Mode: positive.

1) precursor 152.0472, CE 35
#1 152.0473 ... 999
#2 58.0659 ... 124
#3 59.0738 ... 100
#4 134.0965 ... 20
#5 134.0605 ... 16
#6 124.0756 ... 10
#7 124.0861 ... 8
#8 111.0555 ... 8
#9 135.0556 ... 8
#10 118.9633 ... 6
Ion C6H11KNO+, likely [M+K]+ of C6H11NO; structure open. This ion alone may not settle the call. Confidence 0.79. It comes off at 946 s.
Peaks: 152.0473 C6H11KNO+ precursor; 58.0659 C3H8N+ loss of C3H3KO

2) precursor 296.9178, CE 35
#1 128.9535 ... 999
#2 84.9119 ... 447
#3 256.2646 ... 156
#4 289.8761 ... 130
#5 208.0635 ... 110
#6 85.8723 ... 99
Reads as inorganic or metal-containing ion. Confidence 0.65. It comes off at 950 s.

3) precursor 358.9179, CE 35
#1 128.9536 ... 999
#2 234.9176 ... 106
Reads as inorganic or metal-containing ion. Confidence 0.80. It comes off at 935 s.

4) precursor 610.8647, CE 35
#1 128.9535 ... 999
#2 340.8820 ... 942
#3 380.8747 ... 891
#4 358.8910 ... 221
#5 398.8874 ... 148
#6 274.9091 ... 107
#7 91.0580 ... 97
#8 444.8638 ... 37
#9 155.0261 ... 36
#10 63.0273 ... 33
Reads as inorganic or metal-containing ion. Confidence 0.80. It comes off at 940 s.

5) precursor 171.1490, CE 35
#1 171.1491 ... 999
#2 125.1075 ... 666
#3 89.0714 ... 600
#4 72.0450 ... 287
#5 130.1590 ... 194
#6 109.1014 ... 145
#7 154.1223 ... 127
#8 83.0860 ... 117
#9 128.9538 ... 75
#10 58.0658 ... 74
Ion C9H19N2O+, likely [M+H]+ of C9H18N2O; structure open. Confidence 0.85. It comes off at 950 s.
Peaks: 171.1491 C9H19N2O+ precursor; 154.1223 C9H16NO+ loss of NH3; 125.1075 C7H13N2+ loss of C2H6O; 109.1014 C8H13+ loss of CH6N2O; 89.0714 C3H9N2O+ loss of C6H10; 83.0860 C6H11+ loss of C3H8N2O; 72.0450 C3H6NO+ loss of C6H13N; 58.0658 C3H8N+

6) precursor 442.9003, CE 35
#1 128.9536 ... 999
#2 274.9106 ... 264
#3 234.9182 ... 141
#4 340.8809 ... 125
Reads as inorganic or metal-containing ion. Confidence 0.80. It comes off at 939 s.

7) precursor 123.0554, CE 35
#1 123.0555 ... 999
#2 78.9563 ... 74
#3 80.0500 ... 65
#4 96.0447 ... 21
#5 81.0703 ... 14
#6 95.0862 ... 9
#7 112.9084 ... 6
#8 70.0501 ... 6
The ion is C6H7N2O+. The spectrum may be mixed. It comes off at 952 s.

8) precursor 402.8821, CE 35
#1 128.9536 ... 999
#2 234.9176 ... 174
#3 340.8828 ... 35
Reads as inorganic or metal-containing ion. Confidence 0.80. It comes off at 936 s.

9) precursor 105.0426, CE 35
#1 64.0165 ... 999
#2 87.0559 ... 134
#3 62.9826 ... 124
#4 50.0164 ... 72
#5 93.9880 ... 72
Tentative formulas, best first: C4H6N2Na+ 0.10. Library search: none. It comes off at 946 s.

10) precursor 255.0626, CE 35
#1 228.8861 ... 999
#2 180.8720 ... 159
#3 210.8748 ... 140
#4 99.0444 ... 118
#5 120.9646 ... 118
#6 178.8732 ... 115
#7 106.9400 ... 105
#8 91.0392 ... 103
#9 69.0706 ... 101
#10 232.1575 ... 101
The ion is C10H16KO5+. This ion alone may not settle the call. Much of the strong signal is not assigned to this ion. It comes off at 956 s.

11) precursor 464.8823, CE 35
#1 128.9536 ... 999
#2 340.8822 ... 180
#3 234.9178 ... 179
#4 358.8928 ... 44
Reads as inorganic or metal-containing ion. Confidence 0.80. It comes off at 937 s.

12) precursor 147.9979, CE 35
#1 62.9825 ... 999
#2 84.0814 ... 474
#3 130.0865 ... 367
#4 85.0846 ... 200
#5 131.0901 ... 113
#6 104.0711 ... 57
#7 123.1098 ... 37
No confident formula. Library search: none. It comes off at 942 s.

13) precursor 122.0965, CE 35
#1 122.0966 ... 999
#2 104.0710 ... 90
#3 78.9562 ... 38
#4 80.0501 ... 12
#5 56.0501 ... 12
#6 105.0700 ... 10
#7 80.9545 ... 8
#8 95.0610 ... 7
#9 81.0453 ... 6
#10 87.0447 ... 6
The ion is C8H12N+. It comes off at 954 s.

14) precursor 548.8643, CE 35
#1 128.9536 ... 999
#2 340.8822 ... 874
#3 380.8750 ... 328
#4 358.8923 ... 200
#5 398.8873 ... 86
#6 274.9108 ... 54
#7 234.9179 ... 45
Reads as inorganic or metal-containing ion. Confidence 0.80. It comes off at 940 s.

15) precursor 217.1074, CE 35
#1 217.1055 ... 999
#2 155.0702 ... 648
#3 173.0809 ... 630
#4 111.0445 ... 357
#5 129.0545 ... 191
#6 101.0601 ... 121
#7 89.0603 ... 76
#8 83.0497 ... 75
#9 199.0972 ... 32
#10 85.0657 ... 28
Tentatively Lactone G (AA-DEG), O=C1CCCCC(=O)OCCOCCO1 (C10H16O5, [M+H]+). A better scan would help confirm this. Confidence 0.58. It comes off at 942 s.
Structure candidates for C10H16O5 [M+H]+, most likely first: Lactone G (AA-DEG), O=C1CCCCC(=O)OCCOCCO1, p=58%; something else, p=42%
Peaks: 217.1055 C10H17O5+ precursor; 199.0972 C10H15O4+ loss of H2O; 173.0809 C8H13O4+ loss of C2H4O; 155.0702 C8H11O3+ loss of C2H6O2; 129.0545 C6H9O3+ loss of C4H8O2; 111.0445 C6H7O2+; 101.0601 C5H9O2+; 89.0603 C4H9O2+; 85.0657 C5H9O+; 83.0497 C5H7O+

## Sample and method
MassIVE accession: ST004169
